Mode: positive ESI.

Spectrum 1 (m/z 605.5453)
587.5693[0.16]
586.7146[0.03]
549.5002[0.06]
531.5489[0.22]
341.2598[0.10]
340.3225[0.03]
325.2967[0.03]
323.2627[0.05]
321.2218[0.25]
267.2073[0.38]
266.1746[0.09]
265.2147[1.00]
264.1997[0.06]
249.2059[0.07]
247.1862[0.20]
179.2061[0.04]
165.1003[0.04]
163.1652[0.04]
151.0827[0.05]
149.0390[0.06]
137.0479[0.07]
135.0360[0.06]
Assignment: Ion C39H73O4+, likely [M+H-H2O]+ of C39H74O5; structure open. Class: Glycerolipids. A better scan would help confirm this. Observed at 60.1 min.
Assigned peaks: 531.5489 C37H71O+ (C2H2O3 lost); 267.2073 C20H27+; 265.2147 C17H29O2+; 249.2059 C13H29O4+

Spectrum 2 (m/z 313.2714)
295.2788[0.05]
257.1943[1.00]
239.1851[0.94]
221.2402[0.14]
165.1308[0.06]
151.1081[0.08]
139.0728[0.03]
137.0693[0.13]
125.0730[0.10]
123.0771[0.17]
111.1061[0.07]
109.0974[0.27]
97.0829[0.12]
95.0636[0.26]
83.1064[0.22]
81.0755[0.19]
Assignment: Best ion formula, uncertain: C19H37O3+. A better scan would help confirm this. Much of the strong signal is not assigned to this ion. Observed at 60.2 min.

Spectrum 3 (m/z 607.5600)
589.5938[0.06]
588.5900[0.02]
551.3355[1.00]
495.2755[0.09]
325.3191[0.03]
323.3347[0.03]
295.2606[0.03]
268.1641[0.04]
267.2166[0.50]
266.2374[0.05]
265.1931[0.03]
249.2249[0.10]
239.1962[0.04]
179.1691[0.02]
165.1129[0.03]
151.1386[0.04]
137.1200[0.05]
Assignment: Best ion formula, uncertain: C39H75O4+. A better scan would help confirm this. Observed at 60.2 min.

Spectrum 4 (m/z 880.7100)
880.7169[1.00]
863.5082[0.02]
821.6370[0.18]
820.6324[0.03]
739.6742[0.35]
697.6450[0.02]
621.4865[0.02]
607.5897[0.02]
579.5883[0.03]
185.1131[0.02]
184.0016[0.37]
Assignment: Likely the lipid PC O-44:4 (C52H98NO7P, [M+H]+). A better scan would help confirm this. Observed at 60.3 min.
Assigned peaks: 880.7169 precursor; 821.6370 C49H90O7P+ (C3H9N lost); 621.4865 C34H70O7P+; 579.5883 C42H75+

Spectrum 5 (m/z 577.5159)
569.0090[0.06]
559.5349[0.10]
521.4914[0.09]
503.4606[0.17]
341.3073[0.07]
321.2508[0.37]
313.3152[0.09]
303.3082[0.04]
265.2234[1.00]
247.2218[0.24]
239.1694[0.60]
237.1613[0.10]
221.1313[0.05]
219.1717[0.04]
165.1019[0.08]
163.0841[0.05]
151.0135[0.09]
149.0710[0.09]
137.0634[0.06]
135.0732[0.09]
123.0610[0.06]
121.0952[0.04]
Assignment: The ion is C37H69O4+. A better scan would help confirm this. Observed at 60.3 min.

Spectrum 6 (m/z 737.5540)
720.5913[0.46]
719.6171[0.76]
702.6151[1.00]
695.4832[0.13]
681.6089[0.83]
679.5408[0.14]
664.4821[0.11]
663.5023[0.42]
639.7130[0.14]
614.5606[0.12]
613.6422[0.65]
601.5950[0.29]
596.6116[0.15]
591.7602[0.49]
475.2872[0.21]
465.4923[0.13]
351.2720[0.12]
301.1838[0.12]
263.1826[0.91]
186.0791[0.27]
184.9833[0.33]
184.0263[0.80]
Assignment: Best ion formula, uncertain: C42H78N2O6P+. A better scan would help confirm this. Much of the strong signal is not assigned to this ion. Observed at 60.5 min.

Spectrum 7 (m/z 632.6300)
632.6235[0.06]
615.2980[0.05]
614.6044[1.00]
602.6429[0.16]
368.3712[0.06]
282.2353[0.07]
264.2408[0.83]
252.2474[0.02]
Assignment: The ion is C42H82NO2+. A better scan would help confirm this. Observed at 60.6 min.

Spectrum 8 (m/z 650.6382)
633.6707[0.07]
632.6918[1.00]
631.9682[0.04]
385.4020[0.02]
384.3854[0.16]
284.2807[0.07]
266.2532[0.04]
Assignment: Best ion formula, uncertain: C42H84NO3+. A better scan would help confirm this. Observed at 60.6 min.

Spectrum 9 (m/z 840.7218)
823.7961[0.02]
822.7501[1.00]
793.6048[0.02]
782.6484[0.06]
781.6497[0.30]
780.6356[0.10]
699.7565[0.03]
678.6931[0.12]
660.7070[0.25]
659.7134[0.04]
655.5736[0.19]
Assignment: The ion is C50H98NO8+. A better scan would help confirm this. Much of the strong signal is not assigned to this ion. Observed at 60.8 min.

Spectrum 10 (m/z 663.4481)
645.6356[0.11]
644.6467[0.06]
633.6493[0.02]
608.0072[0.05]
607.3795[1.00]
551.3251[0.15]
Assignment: The ion is C42H64O4P+. A better scan would help confirm this. Much of the strong signal is not assigned to this ion. Observed at 60.8 min.

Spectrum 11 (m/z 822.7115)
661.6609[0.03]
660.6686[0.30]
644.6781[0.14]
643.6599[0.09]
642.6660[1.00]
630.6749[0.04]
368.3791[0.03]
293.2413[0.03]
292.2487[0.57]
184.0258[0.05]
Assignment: Likely the lipid HexCer 44:1;O2 (C50H97NO8, [M+H-H2O]+). Observed at 60.9 min.
Assigned peaks: 660.6686 C44H86NO2+ (C6H10O5 lost); 292.2487 C15H34NO4+

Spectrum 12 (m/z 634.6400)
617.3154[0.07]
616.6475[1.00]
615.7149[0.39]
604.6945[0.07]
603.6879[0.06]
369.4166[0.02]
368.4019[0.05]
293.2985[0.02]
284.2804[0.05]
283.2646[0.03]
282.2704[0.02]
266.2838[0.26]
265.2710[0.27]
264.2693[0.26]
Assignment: Best ion formula, uncertain: C42H84NO2+. A better scan would help confirm this. Much of the strong signal is not assigned to this ion. Observed at 61.0 min.

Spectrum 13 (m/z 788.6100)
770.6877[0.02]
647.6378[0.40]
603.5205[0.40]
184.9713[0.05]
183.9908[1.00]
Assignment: Best ion formula, uncertain: C44H87NO8P+. Class: Glycerophospholipids. Observed at 61.0 min.
Assigned peaks: 647.6378 C43H83O3+ (CH4NO5P lost)

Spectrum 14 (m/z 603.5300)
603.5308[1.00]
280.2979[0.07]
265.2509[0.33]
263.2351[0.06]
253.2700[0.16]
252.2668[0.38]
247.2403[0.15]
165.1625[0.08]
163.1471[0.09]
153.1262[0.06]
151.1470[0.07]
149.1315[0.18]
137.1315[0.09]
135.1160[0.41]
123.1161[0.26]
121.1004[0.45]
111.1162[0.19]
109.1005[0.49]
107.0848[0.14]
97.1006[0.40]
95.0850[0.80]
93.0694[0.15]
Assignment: Ion C39H71O4+, likely [M+H-H2O]+ of C39H72O5; structure open. Class: Glycerolipids. A better scan would help confirm this. Observed at 61.1 min.
Assigned peaks: 603.5308 precursor; 265.2509 C18H33O+; 263.2351 C18H31O+; 247.2403 C18H31+; 165.1625 C12H21+; 163.1471 C12H19+; 153.1262 C10H17O+; 151.1470 C11H19+; 149.1315 C11H17+; 137.1315 C10H17+; 135.1160 C10H15+; 123.1161 C9H15+; 121.1004 C9H13+; 111.1162 C8H15+; 109.1005 C8H13+; 107.0848 C8H11+; 97.1006 C7H13+; 95.0850 C7H11+; 93.0694 C7H9+

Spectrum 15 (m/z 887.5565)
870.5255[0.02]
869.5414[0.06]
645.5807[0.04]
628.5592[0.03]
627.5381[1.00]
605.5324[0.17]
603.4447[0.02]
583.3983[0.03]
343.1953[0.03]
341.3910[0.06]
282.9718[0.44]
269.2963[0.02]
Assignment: Ion C45H85NaO13P+, likely [M+Na]+ of C45H85O13P; structure open. Class: Glycerophospholipids. A better scan would help confirm this. Observed at 61.2 min.
Assigned peaks: 869.5414 C45H83NaO12P+ (H2O lost)

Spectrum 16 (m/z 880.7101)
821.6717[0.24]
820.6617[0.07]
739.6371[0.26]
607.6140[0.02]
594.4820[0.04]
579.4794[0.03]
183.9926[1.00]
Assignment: Likely the lipid PC O-44:4 (C52H98NO7P, [M+H]+). A better scan would help confirm this. Observed at 61.3 min.
Assigned peaks: 821.6717 C50H94O6P+ (C2H5NO lost); 820.6617 C49H91NO6P+ (C3H8O lost)

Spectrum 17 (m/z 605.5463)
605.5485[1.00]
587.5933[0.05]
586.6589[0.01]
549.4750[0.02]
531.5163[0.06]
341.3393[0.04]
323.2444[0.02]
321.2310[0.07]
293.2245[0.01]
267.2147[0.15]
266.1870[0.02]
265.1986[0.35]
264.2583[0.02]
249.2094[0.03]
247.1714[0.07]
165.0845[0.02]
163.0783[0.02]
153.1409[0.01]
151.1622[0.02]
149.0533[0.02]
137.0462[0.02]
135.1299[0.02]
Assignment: Best ion formula, uncertain: C39H73O4+. A better scan would help confirm this. Observed at 61.3 min.

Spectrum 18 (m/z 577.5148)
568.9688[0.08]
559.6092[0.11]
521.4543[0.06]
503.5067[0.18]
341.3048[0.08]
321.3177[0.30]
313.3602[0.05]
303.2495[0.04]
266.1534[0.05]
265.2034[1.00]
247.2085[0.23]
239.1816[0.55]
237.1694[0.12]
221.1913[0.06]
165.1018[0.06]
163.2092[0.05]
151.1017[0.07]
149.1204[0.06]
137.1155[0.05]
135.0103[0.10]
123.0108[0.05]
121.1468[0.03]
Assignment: Best ion formula, uncertain: C37H69O4+. A better scan would help confirm this. Observed at 61.3 min.

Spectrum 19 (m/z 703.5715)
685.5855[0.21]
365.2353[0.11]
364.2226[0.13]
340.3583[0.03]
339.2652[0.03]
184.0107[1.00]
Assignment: Tentative formulas, best first: C39H80N2O6P+ (81% of fragment height). Observed at 61.5 min.

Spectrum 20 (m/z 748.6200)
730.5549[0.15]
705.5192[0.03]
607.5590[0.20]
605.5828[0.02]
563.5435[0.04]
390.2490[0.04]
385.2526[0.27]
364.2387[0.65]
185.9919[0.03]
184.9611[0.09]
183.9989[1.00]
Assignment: Tentative formulas, best first: C42H87NO7P+ (88% of fragment height). Observed at 61.5 min.

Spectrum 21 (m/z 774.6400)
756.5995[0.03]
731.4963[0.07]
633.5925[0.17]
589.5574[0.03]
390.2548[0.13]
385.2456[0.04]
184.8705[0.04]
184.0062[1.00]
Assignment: Best ion formula, uncertain: C44H89NO7P+. A better scan would help confirm this. Observed at 61.8 min.

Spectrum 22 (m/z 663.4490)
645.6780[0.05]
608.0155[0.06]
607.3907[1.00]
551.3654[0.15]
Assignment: Ion C42H64O4P+, likely [M+H]+ of C42H63O4P; structure open. A better scan would help confirm this. Observed at 61.9 min.
Assigned peaks: 607.3907 C38H56O4P+ (C4H8 lost); 551.3654 C35H52O3P+ (C7H12O lost)
Structure candidates for C42H63O4P [M+H]+, most likely first: Tris(2,4-di-tert-butylphenyl)phosphate, CC(C)(C)c1ccc(OP(=O)(Oc2ccc(C(C)(C)C)cc2C(C)(C)C)Oc2ccc(C(C)(C)C)cc2C(C)(C)C)c(C(C)(C)C)c1: 0.36; tris(2,5-ditert-butylphenyl) phosphate, CC(C)(C)c1ccc(C(C)(C)C)c(OP(=O)(Oc2cc(C(C)(C)C)ccc2C(C)(C)C)Oc2cc(C(C)(C)C)ccc2C(C)(C)C)c1: 0.03; something else: 0.61

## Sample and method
Organism: Homo sapiens
MS platform: LTQ Orbitrap Velos
Preparation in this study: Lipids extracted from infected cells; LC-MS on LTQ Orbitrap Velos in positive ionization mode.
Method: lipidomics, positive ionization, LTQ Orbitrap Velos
Time: 72 h post-infection
Dose: MOI 5
Treatment: icSARS-CoV delta ORF6 mutant infection
Strain: 2B4
Material: cells
Project: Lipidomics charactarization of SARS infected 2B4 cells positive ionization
